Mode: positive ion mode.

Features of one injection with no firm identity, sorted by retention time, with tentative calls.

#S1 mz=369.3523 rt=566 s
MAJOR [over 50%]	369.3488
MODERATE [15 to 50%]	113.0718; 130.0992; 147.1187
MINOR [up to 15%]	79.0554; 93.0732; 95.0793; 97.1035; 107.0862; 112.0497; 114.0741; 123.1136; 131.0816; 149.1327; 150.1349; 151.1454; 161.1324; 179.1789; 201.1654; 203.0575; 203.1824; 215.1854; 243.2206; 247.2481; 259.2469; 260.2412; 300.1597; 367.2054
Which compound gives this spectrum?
Composition C27H45+; not identified further. This scan alone may not settle the call.

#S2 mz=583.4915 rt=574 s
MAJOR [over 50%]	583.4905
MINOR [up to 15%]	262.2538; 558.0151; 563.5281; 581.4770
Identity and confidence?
Composition C33H68NaO6+; not identified further. Another ion of the same compound would help confirm this.

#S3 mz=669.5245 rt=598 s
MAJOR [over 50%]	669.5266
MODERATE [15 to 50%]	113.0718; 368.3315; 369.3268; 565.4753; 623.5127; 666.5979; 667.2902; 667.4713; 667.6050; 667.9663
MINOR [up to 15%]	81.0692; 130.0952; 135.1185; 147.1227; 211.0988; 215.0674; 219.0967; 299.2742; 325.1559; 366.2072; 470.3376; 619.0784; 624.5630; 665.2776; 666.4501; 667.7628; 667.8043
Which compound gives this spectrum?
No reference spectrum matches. No formula scored well. By mass alone: 113.0718 C5H9N2O+, 81.0692 C6H9+.

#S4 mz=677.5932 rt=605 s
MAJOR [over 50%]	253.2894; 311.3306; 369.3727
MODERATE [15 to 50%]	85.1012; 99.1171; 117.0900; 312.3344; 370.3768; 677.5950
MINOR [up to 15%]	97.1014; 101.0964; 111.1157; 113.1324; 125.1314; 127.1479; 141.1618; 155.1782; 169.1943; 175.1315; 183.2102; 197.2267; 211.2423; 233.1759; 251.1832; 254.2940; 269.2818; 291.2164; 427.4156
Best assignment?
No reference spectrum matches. No formula scored well. By mass alone: 169.1943 C12H25+, 127.1479 C9H19+, 113.1324 C8H17+, 111.1157 C8H15+, 101.0964 C6H13O+, 99.1171 C7H15+, 85.1012 C6H13+.

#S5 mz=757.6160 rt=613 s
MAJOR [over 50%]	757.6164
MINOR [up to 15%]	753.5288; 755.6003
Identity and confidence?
Ion formula probably C43H86N2O6P+. This scan alone may not settle the call.
